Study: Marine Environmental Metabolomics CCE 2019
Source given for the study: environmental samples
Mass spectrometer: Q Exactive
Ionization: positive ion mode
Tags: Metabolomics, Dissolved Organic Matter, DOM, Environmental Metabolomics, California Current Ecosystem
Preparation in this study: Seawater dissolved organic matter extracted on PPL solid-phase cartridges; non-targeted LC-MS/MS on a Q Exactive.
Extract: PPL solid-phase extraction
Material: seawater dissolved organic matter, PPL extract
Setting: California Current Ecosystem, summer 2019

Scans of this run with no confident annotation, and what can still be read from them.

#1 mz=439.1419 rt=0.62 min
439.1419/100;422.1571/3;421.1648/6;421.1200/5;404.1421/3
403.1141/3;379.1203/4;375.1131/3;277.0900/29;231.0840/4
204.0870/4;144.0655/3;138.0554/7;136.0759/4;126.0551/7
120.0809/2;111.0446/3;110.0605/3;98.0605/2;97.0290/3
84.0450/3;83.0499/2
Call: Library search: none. Candidate ion formulas, none certain: C23H24N2O5P+, score 0.37. Neutral losses: C6H10O5 to 277.0900. Small ions: 144.0655 C6H10NO3+, 138.0554 C7H8NO2+, 136.0759 C8H10NO+, 126.0551 C6H8NO2+, 120.0809 C8H10N+, 111.0446 C6H7O2+, 110.0605 C6H8NO+, 98.0605 C5H8NO+, 97.0290 C5H5O2+, 84.0450 C4H6NO+, 83.0499 C5H7O+.

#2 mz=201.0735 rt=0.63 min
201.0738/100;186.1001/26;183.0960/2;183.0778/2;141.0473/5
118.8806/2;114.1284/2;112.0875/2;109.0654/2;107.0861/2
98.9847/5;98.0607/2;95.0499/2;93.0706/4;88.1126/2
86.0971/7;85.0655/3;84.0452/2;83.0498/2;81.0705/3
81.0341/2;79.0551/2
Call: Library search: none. Formula: undetermined. Small ions: 98.0607 C5H8NO+, 85.0655 C5H9O+, 84.0452 C4H6NO+.

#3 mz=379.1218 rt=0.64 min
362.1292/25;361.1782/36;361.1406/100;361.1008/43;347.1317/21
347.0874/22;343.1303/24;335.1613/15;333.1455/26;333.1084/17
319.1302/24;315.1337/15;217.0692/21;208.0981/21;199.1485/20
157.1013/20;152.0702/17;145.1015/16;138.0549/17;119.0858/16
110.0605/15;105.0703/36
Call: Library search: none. Formula: undetermined. Neutral losses: C6H10O5 to 217.0692. Small ions: 157.1013 C12H13+, 119.0858 C9H11+, 110.0605 C6H8NO+, 105.0703 C8H9+.

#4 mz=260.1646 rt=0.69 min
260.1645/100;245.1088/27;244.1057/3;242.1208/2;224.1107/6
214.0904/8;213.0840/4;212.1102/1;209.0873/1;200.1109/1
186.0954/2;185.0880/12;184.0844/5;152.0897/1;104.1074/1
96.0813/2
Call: Ion formula probably C16H22NO2+. This ion alone may not settle the call.

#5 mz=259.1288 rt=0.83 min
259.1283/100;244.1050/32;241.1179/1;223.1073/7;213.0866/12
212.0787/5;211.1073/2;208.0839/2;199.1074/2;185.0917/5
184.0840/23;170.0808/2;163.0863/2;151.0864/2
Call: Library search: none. Formula: undetermined. Neutral losses: 2 H2O to 223.1073, C2H6O to 213.0866.

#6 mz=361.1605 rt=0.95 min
361.1607/100 C15H25N2O8+ precursor;346.1373/3 C14H22N2O8+•;331.1495/2;328.1272/6 C14H20N2O7+•;317.1346/13 C13H21N2O7+ (C2H4O lost)
315.1201/1 C13H19N2O7+ (C2H6O lost);302.1466/3;297.1100/1 C13H17N2O6+ (C2H8O2 lost);296.0999/5;293.1134/2 C14H17N2O5+ (CH8O3 lost)
269.1131/14;268.1059/3 C12H16N2O5+•;258.1213/2 C11H18N2O5+•;255.0976/3 C11H15N2O5+;244.1053/6
243.1351/2 C11H19N2O4+;241.1183/3;237.0874/1;213.0873/3 C9H13N2O4+;198.1004/2 C9H14N2O3+•
185.0917/2;184.0842/2 C8H12N2O3+•
Call: Likely formula C15H24N2O8 ([M+H]+, ion C15H25N2O8+). Likely class: Carboxylic acids and derivatives. Confidence 0.99.
Candidates for C15H24N2O8 [M+H]+, with the chance of each: COC1=C(NC(C(=O)O)C(C)O)CC(O)(CO)CC1=NC=C(O)CO (in silico) (6%); COC1=C(NCC(C)=O)CC(O)(CO)C(O)C1=NC(C(=O)O)C(C)O (4%); other (90%)

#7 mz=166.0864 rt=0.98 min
166.0863/100 C9H12NO2+ precursor;151.0632/2 C8H9NO2+•;148.1121/1;148.0759/5 C9H10NO+ (H2O lost);148.0393/2
142.9777/1;142.9667/1;138.0915/2 C8H12NO+ (CO lost);138.0551/2 C7H8NO2+ (C2H4 lost);134.0599/5 C8H8NO+ (CH4O lost)
124.0760/5 C7H10NO+ (C2H2O lost);123.0680/1;122.0967/1 C8H12N+ (CO2 lost);122.0604/1 C7H8NO+ (C2H4O lost);120.0811/12 C8H10N+ (CH2O2 lost)
117.0548/1;110.0602/1 C6H8NO+ (C3H4O lost);107.0731/2 C7H9N+•;107.0497/2 C7H7O+ (C2H5NO lost);106.0656/1 C7H8N+ (C2H4O2 lost)
103.0545/1 C8H7+ (CH5NO2 lost);99.0447/1 C5H7O2+ (C4H5N lost)
Call: Ion formula probably C9H12NO2+. The call may need more than this one scan. Confidence 0.80.

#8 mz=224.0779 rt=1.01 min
224.0755/42;206.0844/6;206.0652/11;192.0516/25 C7H6N5O2+ (CH4O lost);191.0437/8
164.0568/100 C6H6N5O+ (C2H4O2 lost);157.0499/4;153.0407/8 C5H5N4O2+ (C3H5NO lost);129.0550/5;101.0602/43 C5H9O2+
97.0288/6 C5H5O2+
Call: Likely formula C8H9N5O3 ([M+H]+, ion C8H10N5O3+). Confidence 0.77.

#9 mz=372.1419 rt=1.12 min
372.1413/23 C13H27NO9P+ precursor;355.1006/7;354.1227/8;337.1296/5;337.0936/10
184.0735/100 C5H15NO4P+;177.0758/6 C7H13O5+;175.0604/6 C7H11O5+;159.0655/5 C7H11O4+;155.0341/6 C7H7O4+
145.0499/6 C6H9O4+;127.0392/7 C6H7O3+;125.0002/9 C2H6O4P+;115.0394/11 C5H7O3+;111.0445/8 C6H7O2+
104.1075/82 C5H14NO+;99.0446/12 C5H7O2+;97.0289/8 C5H5O2+;87.0446/16 C4H7O2+;86.0971/22 C5H12N+
85.0290/25 C4H5O2+;83.0499/8 C5H7O+
Call: Likely formula C13H26NO9P ([M+H]+, ion C13H27NO9P+). Likely class: Glycerophospholipids. Confidence 0.95.

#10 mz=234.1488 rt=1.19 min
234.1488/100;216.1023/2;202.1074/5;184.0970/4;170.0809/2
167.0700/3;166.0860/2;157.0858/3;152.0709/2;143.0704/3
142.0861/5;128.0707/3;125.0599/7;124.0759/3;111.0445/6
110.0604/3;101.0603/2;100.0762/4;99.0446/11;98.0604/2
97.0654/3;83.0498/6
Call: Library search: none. Candidate ion formulas, none certain: C14H20NO2+, score 0.82. Top candidate: [M+H]+ of C14H19NO2. Assuming C14H20NO2+: assigned ions: 166.0860 C9H12NO2+, 152.0709 C8H10NO2+, 142.0861 C7H12NO2+, 128.0707 C6H10NO2+, 125.0599 C7H9O2+, 124.0759 C7H10NO+, 111.0445 C6H7O2+, 110.0604 C6H8NO+, 101.0603 C5H9O2+, 100.0762 C5H10NO+, 99.0446 C5H7O2+, 98.0604 C5H8NO+, 97.0654 C6H9O+, 83.0498 C5H7O+. Neutral losses: C5H8 to 166.0860.

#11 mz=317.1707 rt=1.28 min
245.1133/100 C10H17N2O5+ (C4H8O lost);230.0893/10;186.1002/10
Call: Likely formula C14H24N2O6 ([M+H]+, ion C14H25N2O6+). Confidence 0.73.

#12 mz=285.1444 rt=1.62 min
285.1457/100 C13H21N2O5+ precursor;270.1210/11;268.1175/5;268.0812/3;267.1362/6
267.0978/3;245.1140/12 C10H17N2O5+ (C3H4 lost);241.0813/9;240.0861/3;239.1033/4 C11H15N2O4+ (C2H6O lost)
230.0902/3 C9H14N2O5+•;226.1311/9;225.1242/3 C11H17N2O3+ (C2H4O2 lost);225.0874/4 C10H13N2O4+ (C3H8O lost);203.0701/4
197.0924/22 C9H13N2O3+ (C4H8O2 lost);180.1019/3 C10H14NO2+;166.0865/4 C9H12NO2+;164.0709/3 C9H10NO2+;154.0870/3 C8H12NO2+
138.0552/4 C7H8NO2+;125.0603/3 C7H9O2+
Call: [M+H]+ of C13H20N2O5; a weak lead is Palythene, CC=CNC1=C(OC)C(=NCC(=O)O)CC(O)(CO)C1 or something close to it. Likely class: Carboxylic acids and derivatives. Confidence 0.53.
Candidates for C13H20N2O5 [M+H]+, with the chance of each: Palythene, CC=CNC1=C(OC)C(=NCC(=O)O)CC(O)(CO)C1 (37%); other (63%)

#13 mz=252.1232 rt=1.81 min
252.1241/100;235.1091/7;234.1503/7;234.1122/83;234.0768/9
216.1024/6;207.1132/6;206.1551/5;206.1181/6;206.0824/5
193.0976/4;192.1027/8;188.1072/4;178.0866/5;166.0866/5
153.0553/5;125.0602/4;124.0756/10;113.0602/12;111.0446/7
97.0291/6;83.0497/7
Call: Likely formula C13H17NO4 ([M+H]+, ion C13H18NO4+).

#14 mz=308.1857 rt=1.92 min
308.1864/100 C17H26NO4+ precursor;291.1343/5;291.0981/2;290.1764/1 C17H24NO3+ (H2O lost);290.1455/2
290.1054/3;276.1451/2;263.1401/2;263.1031/2;262.1128/1
248.1292/1 C14H18NO3+ (C3H8O lost);234.1130/1 C13H16NO3+ (C4H10O lost);230.1176/1 C14H16NO2+ (C3H10O2 lost);138.0550/5 C7H8NO2+;127.0397/1 C6H7O3+
126.0553/2 C6H8NO2+;125.0603/1 C7H9O2+;124.0764/1 C7H10NO+;111.0446/2 C6H7O2+;110.0605/2 C6H8NO+
95.0496/1 C6H7O+;83.0499/1 C5H7O+
Call: Ion formula probably C17H26NO4+. Confidence 0.80.
Candidates for C17H25NO4 [M+H]+, with the chance of each: 9-Methylstreptimidone, CC=CC(C)=CC(C)C(=O)CC(O)CC1CC(=O)NC(=O)C1 (7%); C=CCN=C(CCC)C1=C(O)C(C(=O)OC)C(C)(C)CC1=O (3%); other (90%)

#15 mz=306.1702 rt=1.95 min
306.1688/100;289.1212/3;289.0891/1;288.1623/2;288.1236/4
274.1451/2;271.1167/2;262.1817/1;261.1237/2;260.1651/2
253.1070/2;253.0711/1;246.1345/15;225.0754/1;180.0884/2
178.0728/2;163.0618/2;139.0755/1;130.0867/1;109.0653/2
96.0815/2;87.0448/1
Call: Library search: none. Formula: undetermined. Neutral losses: CH4O to 274.1451, CH2O2 to 260.1651. Small ions: 130.0867 C6H12NO2+, 109.0653 C7H9O+, 96.0815 C6H10N+, 87.0448 C4H7O2+.

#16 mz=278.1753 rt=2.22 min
278.1756/100 C16H24NO3+ precursor;261.1252/3;260.1654/2 C16H22NO2+ (H2O lost);260.1276/6;260.0909/5
246.1331/4;243.1246/3;232.1339/2 C14H18NO2+ (C2H6O lost);232.0955/3;228.1236/3
225.1115/3;163.0866/3;158.0809/3 C7H12NO3+;128.0709/4 C6H10NO2+;126.0916/2 C7H12NO+
126.0551/2 C6H8NO2+;125.0599/2 C7H9O2+;111.0445/2 C6H7O2+;101.0601/2 C5H9O2+;100.0762/2 C5H10NO+
83.0500/2 C5H7O+;81.0341/2 C5H5O+
Call: Ion formula probably C16H24NO3+. Confidence 0.81.

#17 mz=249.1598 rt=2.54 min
249.1630/27 C14H21N2O2+ precursor;231.1493/100 C14H19N2O+ (H2O lost);231.1128/26;231.0839/5;214.1227/8 C14H16NO+ (H2O + NH3 lost)
203.1188/6 C12H15N2O+ (C2H6O lost)
Call: Likely formula C14H20N2O2 ([M+H]+, ion C14H21N2O2+). Confidence 0.72.

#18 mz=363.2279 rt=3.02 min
363.2308/100 C20H31N2O4+ precursor;346.1303/2;345.2162/4;345.1459/9;345.1088/4
327.1344/2;319.2017/44;317.1507/3;246.1850/3;245.1528/4
229.1592/5 C16H21O+;211.1483/3 C16H19+;169.1015/3 C13H13+;145.1013/5;131.0856/3 C10H11+
121.0647/3 C8H9O+;119.0859/10 C9H11+;118.0503/9 C4H8NO3+;109.1015/6 C8H13+;105.0703/25 C8H9+
95.0861/5 C7H11+;95.0497/2 C6H7O+
Call: Ion formula C20H31N2O4+; adduct and structure open. Confidence 0.92.

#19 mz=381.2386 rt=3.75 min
381.2406/100 C20H33N2O5+ precursor;364.1396/4;363.1540/6;363.1142/3;349.1393/3
345.1378/3;317.1420/3;299.1293/2;246.1855/19 C16H24NO+;229.1589/17 C16H21O+
211.1484/7;201.1640/7 C15H21+;187.1484/3 C14H19+;185.1328/3 C14H17+;169.1012/6 C13H13+
145.1014/7;131.0858/3 C10H11+;119.0859/25 C9H11+;118.0503/5 C4H8NO3+;109.1017/12 C8H13+
105.0704/44 C8H9+;95.0861/8 C7H11+
Call: Ion formula probably C20H33N2O5+. This ion alone may not settle the call. Confidence 0.65.

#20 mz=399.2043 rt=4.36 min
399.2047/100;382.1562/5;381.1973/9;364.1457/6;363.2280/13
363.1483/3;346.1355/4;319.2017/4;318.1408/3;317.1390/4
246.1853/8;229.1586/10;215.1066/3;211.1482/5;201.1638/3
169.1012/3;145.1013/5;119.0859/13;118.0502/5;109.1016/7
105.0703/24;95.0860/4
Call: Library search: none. Formula: undetermined. Neutral losses: HCl to 363.2280. Small ions: 119.0859 C9H11+, 118.0502 C4H8NO3+, 109.1016 C8H13+, 105.0703 C8H9+, 95.0860 C7H11+.

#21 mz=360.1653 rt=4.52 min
343.1376/36;325.1282/100;311.1117/16;307.1530/16;307.1176/68
297.1332/42;293.1022/22 C15H17O6+ (CH9NO2 lost);289.1072/22 C16H17O5+ (H9NO3 lost);283.1186/19 C14H19O6+ (C2H7NO2 lost);279.1229/72 C15H19O5+ (CH7NO3 lost)
265.1076/31 C14H17O5+ (C2H9NO3 lost);261.1124/44 C15H17O4+ (CH9NO4 lost);251.1281/17 C14H19O4+;247.0968/27 C14H15O4+;237.1122/22 C13H17O4+
235.1330/15 C14H19O3+;233.1173/27 C14H17O3+;219.1018/33 C13H15O3+;215.1066/16 C14H15O2+;205.1226/18 C13H17O2+
205.0861/17;191.1068/17 C12H15O2+
Call: Likely formula C16H22O8 ([M+NH4]+, ion C16H26NO8+). Confidence 0.98.

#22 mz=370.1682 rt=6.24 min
370.1674/11 C18H28NO5S+ precursor;353.1580/14;335.1476/20;317.1371/9;310.1467/6
307.1530/10;293.1373/5;289.1424/10;275.1269/7;271.1321/5
243.1382/5 C16H19O2+;229.1223/5 C15H17O2+;184.0791/12 C9H14NOS+;128.0531/100 C6H10NS+;127.0756/14 C7H11O2+
111.0267/9 C6H7S+;109.0652/12 C7H9O+;94.0657/19 C6H8N+;85.0654/8 C5H9O+;85.0112/5 C4H5S+
84.0450/73 C4H6NO+;81.0706/9 C6H9+
Call: Likely formula C18H27NO5S ([M+H]+, ion C18H28NO5S+). A better scan would help confirm this. Confidence 0.77.
